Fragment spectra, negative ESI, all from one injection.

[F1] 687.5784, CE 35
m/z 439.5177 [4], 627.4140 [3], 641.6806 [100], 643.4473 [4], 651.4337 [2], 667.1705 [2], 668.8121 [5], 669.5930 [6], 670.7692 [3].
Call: Reads as inorganic or metal-containing ion. This scan alone may not settle the call. Confidence 0.78. RT = 101.8 min

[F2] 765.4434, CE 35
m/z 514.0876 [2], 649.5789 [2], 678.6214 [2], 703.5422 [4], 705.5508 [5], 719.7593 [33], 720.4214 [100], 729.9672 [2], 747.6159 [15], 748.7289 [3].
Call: Best ion formula, uncertain: C41H65O13-. This scan alone may not settle the call. Much of the strong signal is not assigned to this ion. RT = 101.1 min

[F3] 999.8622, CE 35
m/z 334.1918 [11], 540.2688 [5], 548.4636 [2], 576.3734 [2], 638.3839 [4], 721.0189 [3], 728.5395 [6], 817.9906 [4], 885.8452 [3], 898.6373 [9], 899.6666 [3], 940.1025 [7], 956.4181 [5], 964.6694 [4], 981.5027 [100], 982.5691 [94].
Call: Best ion formula, uncertain: C63H115O8-. This scan alone may not settle the call. Much of the strong signal is not assigned to this ion. RT = 101.9 min

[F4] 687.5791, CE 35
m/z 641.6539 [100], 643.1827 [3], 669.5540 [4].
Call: Reads as inorganic or metal-containing ion. This scan alone may not settle the call. Confidence 0.78. RT = 103.4 min

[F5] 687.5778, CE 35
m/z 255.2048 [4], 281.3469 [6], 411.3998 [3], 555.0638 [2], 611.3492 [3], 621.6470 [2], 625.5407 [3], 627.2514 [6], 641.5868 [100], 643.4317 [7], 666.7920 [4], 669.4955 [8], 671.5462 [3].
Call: Reads as inorganic or metal-containing ion. This scan alone may not settle the call. Confidence 0.78. RT = 101.7 min

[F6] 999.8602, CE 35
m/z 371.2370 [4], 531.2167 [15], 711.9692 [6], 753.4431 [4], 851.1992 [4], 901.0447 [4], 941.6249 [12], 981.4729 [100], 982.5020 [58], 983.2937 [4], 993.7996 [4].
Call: Best ion formula, uncertain: C63H115O8-. Much of the strong signal is not assigned to this ion. RT = 101.2 min

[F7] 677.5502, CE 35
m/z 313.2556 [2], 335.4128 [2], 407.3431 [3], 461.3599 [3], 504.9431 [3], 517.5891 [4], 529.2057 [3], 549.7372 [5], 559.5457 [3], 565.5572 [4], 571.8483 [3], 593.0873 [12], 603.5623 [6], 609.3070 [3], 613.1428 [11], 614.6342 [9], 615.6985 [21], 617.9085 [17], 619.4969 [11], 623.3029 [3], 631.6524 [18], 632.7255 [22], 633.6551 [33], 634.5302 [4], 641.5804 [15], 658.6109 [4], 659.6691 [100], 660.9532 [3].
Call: Reads as inorganic or metal-containing ion. Confidence 0.65. RT = 103.3 min

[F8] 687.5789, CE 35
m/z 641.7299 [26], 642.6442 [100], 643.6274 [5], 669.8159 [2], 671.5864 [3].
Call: Reads as inorganic or metal-containing ion. This scan alone may not settle the call. Confidence 0.78. RT = 103.5 min

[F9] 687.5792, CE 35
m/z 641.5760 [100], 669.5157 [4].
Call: Formula candidates: C41H75N4O4- 0.09. Mass differences fit CH2O2 to 641.5760. RT = 103.0 min

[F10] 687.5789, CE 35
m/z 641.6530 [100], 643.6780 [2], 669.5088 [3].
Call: Reads as inorganic or metal-containing ion. Confidence 0.65. RT = 103.3 min

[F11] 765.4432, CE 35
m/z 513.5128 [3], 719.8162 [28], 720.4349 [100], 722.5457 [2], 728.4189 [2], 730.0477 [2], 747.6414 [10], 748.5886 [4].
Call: Best ion formula, uncertain: C41H65O13-. This scan alone may not settle the call. Much of the strong signal is not assigned to this ion. RT = 101.0 min

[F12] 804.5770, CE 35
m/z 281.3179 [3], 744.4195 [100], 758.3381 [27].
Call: Best ion formula, uncertain: C43H83NO10P-. Much of the strong signal is not assigned to this ion. RT = 101.1 min

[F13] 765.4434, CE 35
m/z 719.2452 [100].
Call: Best ion formula, uncertain: C41H65O13-. This scan alone may not settle the call. Much of the strong signal is not assigned to this ion. RT = 101.0 min

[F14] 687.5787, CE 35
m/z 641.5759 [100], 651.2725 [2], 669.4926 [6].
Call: Formula candidates: C41H75N4O4- 0.11. Mass differences fit CH2O2 to 641.5759. RT = 102.4 min

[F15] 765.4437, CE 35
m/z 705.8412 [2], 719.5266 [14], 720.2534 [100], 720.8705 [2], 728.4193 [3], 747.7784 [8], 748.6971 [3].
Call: Best ion formula, uncertain: C41H65O13-. This scan alone may not settle the call. Much of the strong signal is not assigned to this ion. RT = 100.9 min

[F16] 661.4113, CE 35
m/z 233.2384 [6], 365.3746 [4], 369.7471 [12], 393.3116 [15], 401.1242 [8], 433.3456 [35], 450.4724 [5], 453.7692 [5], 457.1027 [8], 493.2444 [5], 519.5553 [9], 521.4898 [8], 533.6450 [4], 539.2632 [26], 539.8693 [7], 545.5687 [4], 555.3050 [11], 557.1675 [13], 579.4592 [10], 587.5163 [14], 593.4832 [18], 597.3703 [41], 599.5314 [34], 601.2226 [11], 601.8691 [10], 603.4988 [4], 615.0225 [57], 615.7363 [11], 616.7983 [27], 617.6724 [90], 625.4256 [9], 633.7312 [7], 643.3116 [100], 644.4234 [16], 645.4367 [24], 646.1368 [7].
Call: Best ion formula, uncertain: C41H57O7-. This scan alone may not settle the call. Much of the strong signal is not assigned to this ion. RT = 103.5 min

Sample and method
Listed for the study as a whole: Petroselinum crispum, blank sample
MS platform: LTQ-FT (Thermo Fisher Scientific)
Sample metadata: treatment: greenhouse grown, 34S labeled; tissue: shoot; organism: Petroselinum crispum; cultivar: Paramount
Title: LC-MS analysis of parsley
